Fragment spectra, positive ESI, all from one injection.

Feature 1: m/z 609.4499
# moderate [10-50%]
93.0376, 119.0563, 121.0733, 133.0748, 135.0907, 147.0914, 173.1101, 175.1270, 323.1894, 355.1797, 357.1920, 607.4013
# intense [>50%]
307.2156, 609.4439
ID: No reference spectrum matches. No confident formula. It comes off at 8.8 min.

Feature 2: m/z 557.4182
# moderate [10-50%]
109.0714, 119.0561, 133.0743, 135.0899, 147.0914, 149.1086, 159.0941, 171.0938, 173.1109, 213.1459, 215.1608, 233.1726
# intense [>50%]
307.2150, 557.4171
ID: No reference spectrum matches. No confident formula. It comes off at 8.4 min.

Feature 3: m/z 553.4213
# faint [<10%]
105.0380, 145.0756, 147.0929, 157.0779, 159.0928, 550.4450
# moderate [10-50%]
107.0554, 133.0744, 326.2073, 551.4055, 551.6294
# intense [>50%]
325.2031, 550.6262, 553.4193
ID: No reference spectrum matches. No confident formula. It comes off at 9.6 min.

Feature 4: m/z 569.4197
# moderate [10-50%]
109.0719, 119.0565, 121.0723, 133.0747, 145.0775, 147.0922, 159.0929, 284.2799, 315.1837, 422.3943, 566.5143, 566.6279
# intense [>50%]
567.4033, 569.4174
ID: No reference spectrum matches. No confident formula. It comes off at 9.3 min.

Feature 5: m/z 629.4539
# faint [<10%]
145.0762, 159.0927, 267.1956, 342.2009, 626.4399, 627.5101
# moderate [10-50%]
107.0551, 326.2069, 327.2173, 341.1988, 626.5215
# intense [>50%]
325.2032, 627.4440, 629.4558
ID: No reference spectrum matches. No confident formula. It comes off at 9.6 min.

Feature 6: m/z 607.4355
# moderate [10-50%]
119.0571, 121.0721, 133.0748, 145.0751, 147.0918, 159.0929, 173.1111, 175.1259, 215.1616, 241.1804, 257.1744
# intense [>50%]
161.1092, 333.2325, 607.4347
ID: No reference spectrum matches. No confident formula. It comes off at 8.5 min.

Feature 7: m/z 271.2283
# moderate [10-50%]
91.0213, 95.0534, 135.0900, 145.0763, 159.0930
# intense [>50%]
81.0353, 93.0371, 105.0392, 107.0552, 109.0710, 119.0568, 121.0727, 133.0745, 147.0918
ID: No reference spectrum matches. No confident formula. It comes off at 8.3 min.

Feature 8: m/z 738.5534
# faint [<10%]
559.4911 [C33H67O6+]
# moderate [10-50%]
243.1947 [C14H27O3+], 260.2229 [C14H30NO3+], 280.2514, 293.2726, 309.2328, 361.2667, 376.3107, 522.4651, 540.4766 [C36H62NO2+], 558.4874 [C36H64NO3+], 679.4673, 680.4738 [C38H66NO9+ (loss of C4H10)]
# intense [>50%]
184.0523 [C12H8O2+•]
ID: A weak lead: HexCer 36:4;O3, C42H75NO9, [M+H]+. Confidence 0.53. It comes off at 9.2 min.

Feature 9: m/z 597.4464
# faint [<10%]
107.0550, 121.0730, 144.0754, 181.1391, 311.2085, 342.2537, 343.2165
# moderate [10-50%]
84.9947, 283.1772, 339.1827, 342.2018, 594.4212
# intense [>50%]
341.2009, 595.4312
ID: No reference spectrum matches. No confident formula. It comes off at 9.1 min.

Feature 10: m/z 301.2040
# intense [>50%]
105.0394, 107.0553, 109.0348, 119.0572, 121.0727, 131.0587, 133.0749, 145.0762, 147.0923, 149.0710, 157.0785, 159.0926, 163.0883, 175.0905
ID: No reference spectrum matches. No confident formula. It comes off at 8.5 min.

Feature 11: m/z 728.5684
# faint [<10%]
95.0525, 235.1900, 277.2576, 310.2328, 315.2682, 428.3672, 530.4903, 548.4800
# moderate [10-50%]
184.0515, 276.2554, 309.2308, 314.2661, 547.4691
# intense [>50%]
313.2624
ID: Ion formula probably C41H78NO9+. It comes off at 9.3 min.

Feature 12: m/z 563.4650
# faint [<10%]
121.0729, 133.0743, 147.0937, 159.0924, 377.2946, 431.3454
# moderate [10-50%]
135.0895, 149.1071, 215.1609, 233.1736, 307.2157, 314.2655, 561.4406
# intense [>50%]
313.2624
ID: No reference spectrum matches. Tentative formulas, best first: C30H63N2O7+ 0.52. If right, neutral C30H62N2O7, [M+H]+. Low-mass fragments fit 149.1071 C9H13N2+. It comes off at 9.6 min.

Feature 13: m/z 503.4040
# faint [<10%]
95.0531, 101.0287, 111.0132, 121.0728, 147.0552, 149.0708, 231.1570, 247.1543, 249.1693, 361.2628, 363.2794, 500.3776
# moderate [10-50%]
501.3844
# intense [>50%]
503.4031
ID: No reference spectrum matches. No confident formula. It comes off at 9.6 min.

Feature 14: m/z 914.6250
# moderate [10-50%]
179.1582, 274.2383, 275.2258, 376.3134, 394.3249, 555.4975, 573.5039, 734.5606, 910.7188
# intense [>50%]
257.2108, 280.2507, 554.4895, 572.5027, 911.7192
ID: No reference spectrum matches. No confident formula. Losses from the precursor: C6H12O6 to 734.5606. It comes off at 8.8 min.

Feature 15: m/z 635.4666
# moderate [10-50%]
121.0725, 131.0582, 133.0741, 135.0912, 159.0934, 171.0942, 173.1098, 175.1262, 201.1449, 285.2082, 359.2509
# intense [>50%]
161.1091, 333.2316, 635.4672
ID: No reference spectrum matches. No confident formula. Low-mass fragments fit 135.0912 C8H11N2+. It comes off at 8.9 min.

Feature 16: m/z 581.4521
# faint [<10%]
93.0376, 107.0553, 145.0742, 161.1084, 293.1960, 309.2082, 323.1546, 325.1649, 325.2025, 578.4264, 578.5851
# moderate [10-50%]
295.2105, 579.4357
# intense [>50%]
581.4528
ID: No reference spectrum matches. No confident formula. It comes off at 9.4 min.

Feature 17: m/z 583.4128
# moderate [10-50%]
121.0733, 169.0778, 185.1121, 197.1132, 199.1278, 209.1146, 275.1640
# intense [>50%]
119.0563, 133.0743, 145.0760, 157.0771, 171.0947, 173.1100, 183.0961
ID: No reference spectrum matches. No confident formula. It comes off at 8.5 min.

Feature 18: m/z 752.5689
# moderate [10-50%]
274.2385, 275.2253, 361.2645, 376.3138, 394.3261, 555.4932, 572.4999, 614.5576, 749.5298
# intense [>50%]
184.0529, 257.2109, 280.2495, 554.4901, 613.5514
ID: Ion formula probably C43H78NO9+. It comes off at 9.4 min.

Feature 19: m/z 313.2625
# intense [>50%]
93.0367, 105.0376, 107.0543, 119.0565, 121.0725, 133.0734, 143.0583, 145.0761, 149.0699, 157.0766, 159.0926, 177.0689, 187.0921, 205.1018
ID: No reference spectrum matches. No confident formula. It comes off at 8.9 min.

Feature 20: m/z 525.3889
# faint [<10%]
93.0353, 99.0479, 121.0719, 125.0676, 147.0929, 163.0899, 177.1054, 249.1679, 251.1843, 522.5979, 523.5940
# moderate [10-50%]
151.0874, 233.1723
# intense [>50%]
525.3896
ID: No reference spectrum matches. No confident formula. It comes off at 9.7 min.

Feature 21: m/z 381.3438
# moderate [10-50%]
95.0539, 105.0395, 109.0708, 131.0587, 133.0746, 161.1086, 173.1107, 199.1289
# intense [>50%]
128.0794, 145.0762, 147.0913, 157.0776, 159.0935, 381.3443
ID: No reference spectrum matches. No confident formula. It comes off at 8.4 min.

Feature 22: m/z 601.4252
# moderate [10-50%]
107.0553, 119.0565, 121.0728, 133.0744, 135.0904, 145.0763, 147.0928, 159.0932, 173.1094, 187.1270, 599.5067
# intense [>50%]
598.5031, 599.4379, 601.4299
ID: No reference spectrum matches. No confident formula. It comes off at 8.6 min.

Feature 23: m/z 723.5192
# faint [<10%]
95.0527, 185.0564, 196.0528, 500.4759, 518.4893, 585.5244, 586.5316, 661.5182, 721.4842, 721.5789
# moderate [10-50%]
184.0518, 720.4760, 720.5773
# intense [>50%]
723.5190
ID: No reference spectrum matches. No confident formula. It comes off at 9.0 min.

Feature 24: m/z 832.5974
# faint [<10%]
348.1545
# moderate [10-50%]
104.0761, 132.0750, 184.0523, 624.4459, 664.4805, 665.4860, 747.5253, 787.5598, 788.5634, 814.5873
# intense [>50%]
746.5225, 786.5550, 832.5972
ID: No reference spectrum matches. No confident formula. Losses from the precursor: H2O to 814.5873, C2H6O to 786.5550. It comes off at 9.0 min.

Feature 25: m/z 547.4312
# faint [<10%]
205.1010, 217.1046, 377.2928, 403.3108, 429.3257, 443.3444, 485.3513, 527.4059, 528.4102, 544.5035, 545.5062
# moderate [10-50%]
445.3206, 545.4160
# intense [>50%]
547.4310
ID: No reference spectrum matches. Tentative formulas, best first: C29H59N2O7+ 0.12. It comes off at 9.8 min.

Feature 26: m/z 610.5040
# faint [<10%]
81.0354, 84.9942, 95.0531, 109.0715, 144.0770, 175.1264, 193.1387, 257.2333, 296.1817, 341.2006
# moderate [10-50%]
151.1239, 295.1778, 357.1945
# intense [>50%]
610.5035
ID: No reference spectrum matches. No confident formula. Low-mass fragments fit 144.0770 C5H10N3O2+. It comes off at 8.9 min.

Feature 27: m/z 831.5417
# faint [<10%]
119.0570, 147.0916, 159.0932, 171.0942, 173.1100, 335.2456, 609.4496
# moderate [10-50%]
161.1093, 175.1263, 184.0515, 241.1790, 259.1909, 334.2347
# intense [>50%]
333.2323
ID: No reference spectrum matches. No confident formula. It comes off at 8.7 min.

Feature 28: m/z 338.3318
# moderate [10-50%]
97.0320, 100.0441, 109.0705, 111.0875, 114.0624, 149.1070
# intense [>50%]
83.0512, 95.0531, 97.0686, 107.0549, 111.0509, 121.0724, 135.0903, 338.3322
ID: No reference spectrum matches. No confident formula. It comes off at 8.8 min.

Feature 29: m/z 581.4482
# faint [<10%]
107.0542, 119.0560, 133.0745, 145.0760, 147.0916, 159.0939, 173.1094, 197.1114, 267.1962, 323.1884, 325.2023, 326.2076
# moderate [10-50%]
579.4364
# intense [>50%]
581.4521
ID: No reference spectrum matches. No confident formula. It comes off at 9.9 min.

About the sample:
Sample origin: Sarcophyton glaucum
Instrument: maXis
Preparation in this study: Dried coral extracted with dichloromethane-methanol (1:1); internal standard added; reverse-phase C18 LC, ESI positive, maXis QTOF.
Material: soft coral tissue, dried
Extract: dichloromethane-methanol (1:1)
Latitude and longitude as deposited: 7.27 N, 134.53 E
Genotype: clade D
Method: C18 reverse phase, ESI positive, maXis
Data set: Sarcophyton coral samples from Palau
Keywords: coral
